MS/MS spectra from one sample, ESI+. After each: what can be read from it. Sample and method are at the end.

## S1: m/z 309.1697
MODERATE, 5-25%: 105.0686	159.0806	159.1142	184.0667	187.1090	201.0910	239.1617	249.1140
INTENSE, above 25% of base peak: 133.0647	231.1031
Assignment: Tentative composition C17H25O5+. A better scan would help confirm this. Retention time: 78 s.
Peaks: 249.1140 C14H17O4+ (C3H8O lost); 231.1031 C14H15O3+ (C3H10O2 lost); 159.0806 C11H11O+ (C6H14O4 lost); 133.0647 C9H9O+ (C8H16O4 lost)

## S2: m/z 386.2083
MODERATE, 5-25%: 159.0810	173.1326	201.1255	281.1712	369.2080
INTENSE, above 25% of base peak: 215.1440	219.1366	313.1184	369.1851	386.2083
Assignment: Small ions: 173.1326 C13H17+. Candidate ion formulas, none certain: C24H29NNaO2+ (76% of fragment height). Retention time: 68 s.

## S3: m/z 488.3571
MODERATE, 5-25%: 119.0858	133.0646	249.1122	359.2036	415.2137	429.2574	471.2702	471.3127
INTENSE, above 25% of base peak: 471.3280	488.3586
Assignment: The ion is C26H50NO7+. A better scan would help confirm this. Retention time: 74 s.

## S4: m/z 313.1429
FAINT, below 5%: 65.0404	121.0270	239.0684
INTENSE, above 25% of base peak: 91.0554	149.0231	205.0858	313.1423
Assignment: Likely Benzyl butyl phthalate, CCCCOC(=O)c1ccccc1C(=O)OCc1ccccc1 or a close isomer (C19H20O4, [M+H]+). Class: Benzene and substituted derivatives. Retention time: 68 s.
Candidates for C19H20O4 [M+H]+, with the chance of each: Benzyl butyl phthalate, CCCCOC(=O)c1ccccc1C(=O)OCc1ccccc1: 45%; none of these: 55%
Peaks: 313.1423 C19H21O4+ precursor; 205.0858 C12H13O3+ (C7H8O lost); 149.0231 C8H5O3+ (C11H16O lost); 91.0554 C7H7+

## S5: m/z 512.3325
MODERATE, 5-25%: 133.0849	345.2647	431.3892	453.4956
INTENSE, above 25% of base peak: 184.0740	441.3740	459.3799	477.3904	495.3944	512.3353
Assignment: Tentative composition C24H51NO8P+. Retention time: 76 s.

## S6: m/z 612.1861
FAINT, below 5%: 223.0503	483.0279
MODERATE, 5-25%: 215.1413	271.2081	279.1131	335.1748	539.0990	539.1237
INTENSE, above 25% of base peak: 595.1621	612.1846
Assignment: Neutral losses: NH3 to 595.1621. Candidate ion formulas, none certain: C22H34N3O17+ (85% of fragment height). Assuming C22H34N3O17+: peaks explained: 595.1621 C22H31N2O17+, 539.1237 C20H27O17+, 539.0990 C18H23N2O17+, 335.1748 C21H23N2O2+, 279.1131 C17H15N2O2+, 223.0503 C13H7N2O2+. Retention time: 75 s.

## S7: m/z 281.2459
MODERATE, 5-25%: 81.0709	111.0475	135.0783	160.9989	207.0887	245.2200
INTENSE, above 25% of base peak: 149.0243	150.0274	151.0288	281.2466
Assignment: Tentative composition C18H33O2+. A better scan would help confirm this. Some main peaks are unassigned, so the spectrum may be mixed. Retention time: 70 s.

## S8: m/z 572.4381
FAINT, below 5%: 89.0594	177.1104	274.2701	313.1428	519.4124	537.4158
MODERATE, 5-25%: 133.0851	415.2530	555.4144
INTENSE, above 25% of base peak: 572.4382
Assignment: Likely formula C28H58O10 ([M+NH4]+, ion C28H62NO10+). Class: Organooxygen compounds. A better scan would help confirm this. Retention time: 64 s.
Candidates for C28H58O10 [M+NH4]+, with the chance of each: CCCCCCCCCCOCCOCCOCCOCCOCCOCCOCCOCCOCCO: 45%; CC(C)CCCCCCCOCCOCCOCCOCCOCCOCCOCCOCCOCCO: 6%; none of these: 49%
Peaks: 572.4382 C28H62NO10+ precursor; 555.4144 C28H59O10+ (NH3 lost); 415.2530 C18H39O10+ (C10H23N lost); 89.0594 C4H9O2+

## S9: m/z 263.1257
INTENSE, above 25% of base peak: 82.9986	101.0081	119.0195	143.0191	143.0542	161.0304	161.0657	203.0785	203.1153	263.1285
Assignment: No annotation. Retention time: 65 s.

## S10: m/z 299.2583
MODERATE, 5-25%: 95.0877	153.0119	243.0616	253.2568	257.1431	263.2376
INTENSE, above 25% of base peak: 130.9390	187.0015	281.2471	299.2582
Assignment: The ion is C18H35O3+. A better scan would help confirm this. Retention time: 60 s.

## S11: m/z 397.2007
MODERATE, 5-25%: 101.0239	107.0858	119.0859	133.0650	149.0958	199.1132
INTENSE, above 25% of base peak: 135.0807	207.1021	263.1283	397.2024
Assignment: Tentative composition C24H29O5+. Retention time: 73 s.
Candidates for C24H30O6 [M+H-H2O]+, with the chance of each: Dimethyldibenzylidene sorbitol, Cc1ccc(C2OC3COC(c4ccc(C)c(C)c4)OC3C(C(O)CO)O2)cc1C: 10%; Cc1cc(C)cc(C2OC3COC(c4cc(C)cc(C)c4)OC3C(C(O)CO)O2)c1: 3%; none of these: 87%
Peaks: 397.2024 C24H29O5+ precursor; 263.1283 C15H19O4+ (C9H10O lost); 207.1021 C12H15O3+ (C12H14O2 lost); 199.1132 C14H15O+ (C10H14O4 lost); 149.0958 C10H13O+; 135.0807 C9H11O+; 133.0650 C9H9O+; 119.0859 C9H11+; 107.0858 C8H11+; 101.0239 C4H5O3+

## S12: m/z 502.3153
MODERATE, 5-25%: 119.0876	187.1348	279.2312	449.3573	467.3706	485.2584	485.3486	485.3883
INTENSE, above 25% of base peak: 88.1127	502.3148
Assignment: Small ions: 88.1127 C5H14N+. Retention time: 66 s.

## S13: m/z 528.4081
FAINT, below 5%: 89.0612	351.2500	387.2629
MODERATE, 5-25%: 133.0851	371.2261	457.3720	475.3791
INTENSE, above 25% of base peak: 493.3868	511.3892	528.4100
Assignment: Tentative composition C26H58NO9+. A better scan would help confirm this. Retention time: 69 s.

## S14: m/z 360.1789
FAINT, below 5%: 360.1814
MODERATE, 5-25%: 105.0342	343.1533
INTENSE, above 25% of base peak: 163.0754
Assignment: [M+NH4]+ of C20H22O5; a weak lead is Di(propylene glycol) dibenzoate, CC(COCC(C)OC(=O)c1ccccc1)OC(=O)c1ccccc1 or something close to it. Retention time: 63 s.
Candidates for C20H22O5 [M+NH4]+, with the chance of each: Di(propylene glycol) dibenzoate, CC(COCC(C)OC(=O)c1ccccc1)OC(=O)c1ccccc1: 40%; 3-(3-benzoyloxypropoxy)propyl benzoate, O=C(OCCCOCCCOC(=O)c1ccccc1)c1ccccc1: 8%; 2-(2-benzoyloxypropoxy)propyl benzoate, CC(COC(=O)c1ccccc1)OCC(C)OC(=O)c1ccccc1: 4%; 2-(1-benzoyloxypropan-2-yloxy)propyl benzoate, CC(COC(=O)c1ccccc1)OC(C)COC(=O)c1ccccc1: 3%; none of these: 45%
Peaks: 360.1814 C20H26NO5+ precursor; 343.1533 C20H23O5+ (NH3 lost); 163.0754 C10H11O2+ (C10H15NO3 lost); 105.0342 C7H5O+

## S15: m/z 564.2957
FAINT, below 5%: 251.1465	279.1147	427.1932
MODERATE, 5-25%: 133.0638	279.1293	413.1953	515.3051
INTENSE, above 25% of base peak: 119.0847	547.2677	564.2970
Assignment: Tentative composition C33H42NO7+. Retention time: 91 s.
Peaks: 564.2970 C33H42NO7+ precursor; 547.2677 C33H39O7+ (NH3 lost); 413.1953 C24H29O6+ (C9H13NO lost); 119.0847 C9H11+

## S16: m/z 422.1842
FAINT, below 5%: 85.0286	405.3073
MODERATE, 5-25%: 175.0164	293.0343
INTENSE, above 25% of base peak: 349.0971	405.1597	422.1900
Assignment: Neutral losses: NH3 to 405.1597. Candidate ion formulas, none certain: C25H25N3NaO2+ (78% of fragment height). Retention time: 59 s.

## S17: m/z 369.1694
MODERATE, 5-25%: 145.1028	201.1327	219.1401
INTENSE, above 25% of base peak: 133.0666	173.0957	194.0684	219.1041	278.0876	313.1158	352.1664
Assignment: Tentative composition C22H25O5+. A better scan would help confirm this. Retention time: 63 s.

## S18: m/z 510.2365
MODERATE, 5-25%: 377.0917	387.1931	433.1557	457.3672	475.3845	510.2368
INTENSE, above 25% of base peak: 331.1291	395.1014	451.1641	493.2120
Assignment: Likely formula C22H38O8P2 ([M+NH4]+, ion C22H42NO8P2+). Retention time: 56 s.
Peaks: 510.2368 C22H42NO8P2+ precursor; 493.2120 C22H39O8P2+ (NH3 lost); 451.1641 C19H33O8P2+ (C3H9N lost); 433.1557 C19H31O7P2+ (C3H11NO lost); 395.1014 C15H25O8P2+ (C7H17N lost)

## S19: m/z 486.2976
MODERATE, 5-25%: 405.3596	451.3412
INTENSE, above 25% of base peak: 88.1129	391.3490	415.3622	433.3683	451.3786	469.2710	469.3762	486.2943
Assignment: Neutral losses: NH3 to 469.2710. Small ions: 88.1129 C5H14N+. Retention time: 62 s.

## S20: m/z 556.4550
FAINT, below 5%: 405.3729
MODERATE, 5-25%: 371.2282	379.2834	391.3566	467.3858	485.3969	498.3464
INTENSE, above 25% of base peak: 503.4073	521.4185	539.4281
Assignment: Neutral losses: NH3 to 539.4281, H2O + NH3 to 521.4185. Retention time: 89 s.

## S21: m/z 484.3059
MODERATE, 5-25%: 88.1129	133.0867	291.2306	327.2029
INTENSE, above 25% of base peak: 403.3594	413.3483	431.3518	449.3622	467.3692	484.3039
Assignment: Small ions: 133.0867 C6H13O3+, 88.1129 C5H14N+. Retention time: 61 s.

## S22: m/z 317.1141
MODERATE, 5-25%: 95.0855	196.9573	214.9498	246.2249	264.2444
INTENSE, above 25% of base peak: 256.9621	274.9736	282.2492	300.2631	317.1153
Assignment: Small ions: 95.0855 C7H11+. Retention time: 71 s.

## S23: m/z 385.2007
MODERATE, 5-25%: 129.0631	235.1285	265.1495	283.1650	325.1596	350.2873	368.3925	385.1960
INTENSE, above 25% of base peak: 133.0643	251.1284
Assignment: Likely formula C23H28O5 ([M+H]+, ion C23H29O5+). A better scan would help confirm this. Retention time: 60 s.
Peaks: 251.1284 C14H19O4+ (C9H10O lost); 133.0643 C9H9O+

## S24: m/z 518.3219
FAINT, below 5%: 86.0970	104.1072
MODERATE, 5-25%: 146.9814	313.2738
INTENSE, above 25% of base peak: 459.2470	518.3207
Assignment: A weak lead: LPC 16:0, C24H50NO7P, [M+Na]+. Retention time: 91 s.
Peaks: 518.3207 C24H50NNaO7P+ precursor; 459.2470 C21H41NaO7P+ (C3H9N lost); 313.2738 C19H37O3+; 146.9814 C2H5NaO4P+; 104.1072 C5H14NO+

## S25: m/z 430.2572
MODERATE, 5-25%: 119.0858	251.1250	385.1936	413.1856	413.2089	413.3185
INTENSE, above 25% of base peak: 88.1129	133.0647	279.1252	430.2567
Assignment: Small ions: 119.0858 C9H11+, 88.1129 C5H14N+. Retention time: 61 s.

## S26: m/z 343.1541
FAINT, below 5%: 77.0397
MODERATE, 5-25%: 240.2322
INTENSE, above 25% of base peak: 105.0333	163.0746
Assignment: Tentatively Di(propylene glycol) dibenzoate, CC(COCC(C)OC(=O)c1ccccc1)OC(=O)c1ccccc1 (C20H22O5, [M+H]+). Class: Benzene and substituted derivatives. Retention time: 60 s.
Candidates for C20H22O5 [M+H]+, with the chance of each: Di(propylene glycol) dibenzoate, CC(COCC(C)OC(=O)c1ccccc1)OC(=O)c1ccccc1: 69%; 2-(2-benzoyloxypropoxy)propyl benzoate, CC(COC(=O)c1ccccc1)OCC(C)OC(=O)c1ccccc1: 9%; 3-(3-benzoyloxypropoxy)propyl benzoate, O=C(OCCCOCCCOC(=O)c1ccccc1)c1ccccc1: 8%; 2-(1-benzoyloxypropan-2-yloxy)propyl benzoate, CC(COC(=O)c1ccccc1)OC(C)COC(=O)c1ccccc1: 8%; none of these: 6%
Peaks: 163.0746 C10H11O2+ (C10H12O3 lost); 105.0333 C7H5O+

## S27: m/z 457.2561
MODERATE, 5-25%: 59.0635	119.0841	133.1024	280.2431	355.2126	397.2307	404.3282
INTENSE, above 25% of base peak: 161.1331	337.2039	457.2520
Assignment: Small ions: 161.1331 C12H17+, 133.1024 C10H13+. Retention time: 61 s.

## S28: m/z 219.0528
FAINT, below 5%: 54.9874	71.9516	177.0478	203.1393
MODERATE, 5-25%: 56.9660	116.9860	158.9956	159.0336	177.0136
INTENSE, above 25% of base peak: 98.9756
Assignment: Reads as metal adduct ion. Retention time: 70 s.

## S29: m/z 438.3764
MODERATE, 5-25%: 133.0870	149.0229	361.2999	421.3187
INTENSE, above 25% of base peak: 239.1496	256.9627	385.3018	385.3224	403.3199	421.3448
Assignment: Tentative composition C23H52NO6+. A better scan would help confirm this. Retention time: 71 s.

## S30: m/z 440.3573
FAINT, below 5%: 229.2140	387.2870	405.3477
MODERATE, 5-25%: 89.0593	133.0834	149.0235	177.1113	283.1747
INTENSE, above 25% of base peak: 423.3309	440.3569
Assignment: [M+NH4]+ of C22H46O7; a weak lead is CCCCCCCCCCOCCOCCOCCOCCOCCOCCO or something close to it. Class: Organooxygen compounds. Retention time: 71 s.
Candidates for C22H46O7 [M+NH4]+, with the chance of each: CCCCCCCCCCOCCOCCOCCOCCOCCOCCO: 58%; CC(C)CCCCCCCOCCOCCOCCOCCOCCOCCO: 5%; CCCCCC(CCC)COCCOCCOCCOCCOCCOCCO: 3%; none of these: 34%
Peaks: 440.3569 C22H50NO7+ precursor; 423.3309 C22H47O7+ (NH3 lost); 283.1747 C12H27O7+ (C10H23N lost); 177.1113 C8H17O4+; 89.0593 C4H9O2+

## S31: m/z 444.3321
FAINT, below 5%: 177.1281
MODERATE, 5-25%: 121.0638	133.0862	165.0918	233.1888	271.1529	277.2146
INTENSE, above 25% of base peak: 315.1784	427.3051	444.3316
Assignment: Likely CC(C)(C)CC(C)(C)c1ccc(OCCOCCOCCOCCOCCO)cc1 (C24H42O6, [M+NH4]+). Class: Benzene and substituted derivatives. Retention time: 74 s.
Candidates for C24H42O6 [M+NH4]+, with the chance of each: CC(C)(C)CC(C)(C)c1ccc(OCCOCCOCCOCCOCCO)cc1: 73%; CCCCCC(C)(C)c1ccc(OCCOCCOCCOCCOCCO)cc1: 5%; none of these: 22%
Peaks: 444.3316 C24H46NO6+ precursor; 427.3051 C24H43O6+ (NH3 lost); 271.1529 C14H23O5+ (C10H23NO lost); 233.1888 C16H25O+; 177.1281 C12H17O+; 165.0918 C10H13O2+

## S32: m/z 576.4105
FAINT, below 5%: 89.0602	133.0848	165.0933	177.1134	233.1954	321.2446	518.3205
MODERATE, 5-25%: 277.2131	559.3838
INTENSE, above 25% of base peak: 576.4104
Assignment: Tentatively Anapoe-X-114, CC(C)(C)CC(C)(C)c1ccc(OCCOCCOCCOCCOCCOCCOCCOCCO)cc1 (C30H54O9, [M+NH4]+). Class: Benzene and substituted derivatives. A better scan would help confirm this. Retention time: 69 s.
Candidates for C30H54O9 [M+NH4]+, with the chance of each: Anapoe-X-114, CC(C)(C)CC(C)(C)c1ccc(OCCOCCOCCOCCOCCOCCOCCOCCO)cc1: 56%; CCCCCCCCc1ccc(OCCOCCOCCOCCOCCOCCOCCOCCO)cc1: 4%; none of these: 40%
Peaks: 576.4104 C30H58NO9+ precursor; 559.3838 C30H55O9+ (NH3 lost); 177.1134 C8H17O4+; 89.0602 C4H9O2+

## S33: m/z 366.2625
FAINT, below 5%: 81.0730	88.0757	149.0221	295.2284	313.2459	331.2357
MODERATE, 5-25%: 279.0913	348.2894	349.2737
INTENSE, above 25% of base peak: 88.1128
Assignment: Small ions: 88.1128 C5H14N+. Candidate ion formulas, none certain: C21H36NO4+ (38% of fragment height). Retention time: 71 s.

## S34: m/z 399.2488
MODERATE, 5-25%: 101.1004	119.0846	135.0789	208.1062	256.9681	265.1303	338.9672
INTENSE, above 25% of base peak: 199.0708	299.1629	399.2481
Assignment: Unassigned. Retention time: 73 s.

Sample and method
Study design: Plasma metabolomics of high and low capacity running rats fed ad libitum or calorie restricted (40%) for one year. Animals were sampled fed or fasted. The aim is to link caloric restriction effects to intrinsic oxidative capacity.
Sample: run type: pooled QC; method: reversed phase LC-QTOF
Study: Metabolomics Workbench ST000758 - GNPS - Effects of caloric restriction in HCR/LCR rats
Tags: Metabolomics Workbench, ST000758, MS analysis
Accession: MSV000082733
